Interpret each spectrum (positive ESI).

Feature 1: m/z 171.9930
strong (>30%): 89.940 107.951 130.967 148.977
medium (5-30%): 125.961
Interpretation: Likely inorganic or metal-containing ion. Eluted at 0.3 min.

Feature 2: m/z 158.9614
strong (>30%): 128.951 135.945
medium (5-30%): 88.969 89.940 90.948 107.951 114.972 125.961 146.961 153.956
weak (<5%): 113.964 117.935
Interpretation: Likely inorganic or metal-containing ion. Eluted at 0.3 min.

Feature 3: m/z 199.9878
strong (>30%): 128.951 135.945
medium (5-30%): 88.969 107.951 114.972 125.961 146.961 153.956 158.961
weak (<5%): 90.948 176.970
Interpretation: Likely inorganic or metal-containing ion. Eluted at 0.3 min.

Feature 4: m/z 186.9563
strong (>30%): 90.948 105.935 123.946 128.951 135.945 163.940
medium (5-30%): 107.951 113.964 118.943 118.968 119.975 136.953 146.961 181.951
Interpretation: Likely inorganic or metal-containing ion. Eluted at 0.4 min.

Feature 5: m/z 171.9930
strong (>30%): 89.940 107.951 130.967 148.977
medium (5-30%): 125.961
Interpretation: Likely inorganic or metal-containing ion. Eluted at 0.4 min.

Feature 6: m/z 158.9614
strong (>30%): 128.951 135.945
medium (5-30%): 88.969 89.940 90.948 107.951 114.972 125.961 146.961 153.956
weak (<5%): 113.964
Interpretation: Likely inorganic or metal-containing ion. Eluted at 0.4 min.

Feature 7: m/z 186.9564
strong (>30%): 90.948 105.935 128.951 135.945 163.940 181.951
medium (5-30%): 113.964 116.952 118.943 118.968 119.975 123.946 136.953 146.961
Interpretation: Likely inorganic or metal-containing ion. Eluted at 0.5 min.

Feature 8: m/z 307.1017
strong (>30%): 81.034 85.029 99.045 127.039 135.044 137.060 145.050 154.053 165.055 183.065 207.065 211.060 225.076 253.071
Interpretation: Ion formula C12H19O9+; adduct and structure open. A better scan would help confirm this. Eluted at 0.7 min.
Assigned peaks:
81.034 = C5H5O+
85.029 = C4H5O2+
99.045 = C5H7O2+
127.039 = C6H7O3+
135.044 = C8H7O2+
137.060 = C8H9O2+
145.050 = C6H9O4+
165.055 = C9H9O3+
183.065 = C9H11O4+
207.065 = C11H11O4+
211.060 = C10H11O5+
225.076 = C11H13O5+
253.071 = C12H13O6+

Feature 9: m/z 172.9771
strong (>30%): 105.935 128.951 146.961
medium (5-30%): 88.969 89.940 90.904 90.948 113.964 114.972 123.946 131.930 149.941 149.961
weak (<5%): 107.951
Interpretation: Likely inorganic or metal-containing ion. Eluted at 0.8 min.

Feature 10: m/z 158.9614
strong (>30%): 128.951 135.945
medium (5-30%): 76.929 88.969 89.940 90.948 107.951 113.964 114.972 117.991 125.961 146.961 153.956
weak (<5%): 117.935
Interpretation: Likely inorganic or metal-containing ion. Eluted at 0.8 min.

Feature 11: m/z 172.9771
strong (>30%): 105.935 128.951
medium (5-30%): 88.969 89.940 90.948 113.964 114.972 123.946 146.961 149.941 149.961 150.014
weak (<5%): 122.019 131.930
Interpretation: Likely inorganic or metal-containing ion. Eluted at 0.8 min.

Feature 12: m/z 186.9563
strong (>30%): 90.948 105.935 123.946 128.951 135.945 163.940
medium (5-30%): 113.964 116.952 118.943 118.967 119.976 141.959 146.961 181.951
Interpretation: Likely inorganic or metal-containing ion. Eluted at 0.9 min.

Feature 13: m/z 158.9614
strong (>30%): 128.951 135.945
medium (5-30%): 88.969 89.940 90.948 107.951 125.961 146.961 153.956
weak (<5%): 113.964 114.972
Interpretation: Likely inorganic or metal-containing ion. Eluted at 0.9 min.

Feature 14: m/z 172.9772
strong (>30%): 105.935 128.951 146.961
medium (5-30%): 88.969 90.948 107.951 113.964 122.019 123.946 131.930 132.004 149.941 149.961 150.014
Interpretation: Likely inorganic or metal-containing ion. Eluted at 0.9 min.

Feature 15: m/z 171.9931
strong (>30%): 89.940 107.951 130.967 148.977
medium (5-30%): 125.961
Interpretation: Likely inorganic or metal-containing ion. Eluted at 0.9 min.

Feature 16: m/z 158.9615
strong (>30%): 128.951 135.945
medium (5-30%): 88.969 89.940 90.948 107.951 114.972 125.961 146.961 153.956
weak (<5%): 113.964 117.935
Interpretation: Likely inorganic or metal-containing ion. Eluted at 0.9 min.

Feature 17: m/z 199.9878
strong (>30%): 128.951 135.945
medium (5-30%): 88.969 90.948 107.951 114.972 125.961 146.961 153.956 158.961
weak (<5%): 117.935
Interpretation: Likely inorganic or metal-containing ion. Eluted at 1.0 min.

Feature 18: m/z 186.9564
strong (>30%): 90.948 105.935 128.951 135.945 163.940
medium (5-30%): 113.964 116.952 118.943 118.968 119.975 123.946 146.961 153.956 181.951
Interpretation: Likely inorganic or metal-containing ion. Eluted at 1.0 min.

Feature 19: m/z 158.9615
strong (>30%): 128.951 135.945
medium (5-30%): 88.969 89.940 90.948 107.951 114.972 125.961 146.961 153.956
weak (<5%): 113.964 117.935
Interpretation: Likely inorganic or metal-containing ion. Eluted at 1.0 min.

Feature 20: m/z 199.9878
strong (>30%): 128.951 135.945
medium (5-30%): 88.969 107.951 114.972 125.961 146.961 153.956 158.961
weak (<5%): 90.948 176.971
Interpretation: Likely inorganic or metal-containing ion. Eluted at 1.1 min.

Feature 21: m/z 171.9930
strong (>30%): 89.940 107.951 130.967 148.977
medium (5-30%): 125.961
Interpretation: Likely inorganic or metal-containing ion. Eluted at 1.1 min.

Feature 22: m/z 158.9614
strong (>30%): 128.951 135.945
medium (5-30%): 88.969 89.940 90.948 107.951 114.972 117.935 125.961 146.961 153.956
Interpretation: Likely inorganic or metal-containing ion. Eluted at 1.1 min.

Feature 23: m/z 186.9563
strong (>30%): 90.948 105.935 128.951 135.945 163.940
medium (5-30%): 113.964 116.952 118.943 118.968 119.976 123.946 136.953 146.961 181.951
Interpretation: Likely inorganic or metal-containing ion. Eluted at 1.1 min.

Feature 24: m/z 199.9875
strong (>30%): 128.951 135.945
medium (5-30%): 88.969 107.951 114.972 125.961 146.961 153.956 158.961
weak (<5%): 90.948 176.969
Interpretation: Likely inorganic or metal-containing ion. Eluted at 1.2 min.

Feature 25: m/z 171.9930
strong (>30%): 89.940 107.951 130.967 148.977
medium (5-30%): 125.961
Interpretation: Likely inorganic or metal-containing ion. Eluted at 1.2 min.

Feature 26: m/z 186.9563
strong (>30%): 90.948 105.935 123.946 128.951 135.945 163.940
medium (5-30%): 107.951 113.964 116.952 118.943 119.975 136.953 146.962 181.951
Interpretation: Likely inorganic or metal-containing ion. Eluted at 1.2 min.

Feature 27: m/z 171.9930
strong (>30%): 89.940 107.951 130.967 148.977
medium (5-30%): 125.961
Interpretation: Likely inorganic or metal-containing ion. Eluted at 1.3 min.

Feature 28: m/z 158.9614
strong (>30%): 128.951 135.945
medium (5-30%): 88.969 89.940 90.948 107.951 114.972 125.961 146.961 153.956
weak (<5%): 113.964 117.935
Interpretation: Likely inorganic or metal-containing ion. Eluted at 1.3 min.

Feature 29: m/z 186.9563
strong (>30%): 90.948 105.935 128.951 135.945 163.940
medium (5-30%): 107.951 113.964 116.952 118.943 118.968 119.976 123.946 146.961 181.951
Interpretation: Likely inorganic or metal-containing ion. Eluted at 1.3 min.

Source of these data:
Species: Stachytarpheta cayennensis
Mass spectrometer: Q Exactive
This injection: material: plant; method: C18 reverse phase, positive mode, Q Exactive; latitude and longitude as deposited: 21.64 N, 158.07 W; extract: methanol-water (4:1)
Title: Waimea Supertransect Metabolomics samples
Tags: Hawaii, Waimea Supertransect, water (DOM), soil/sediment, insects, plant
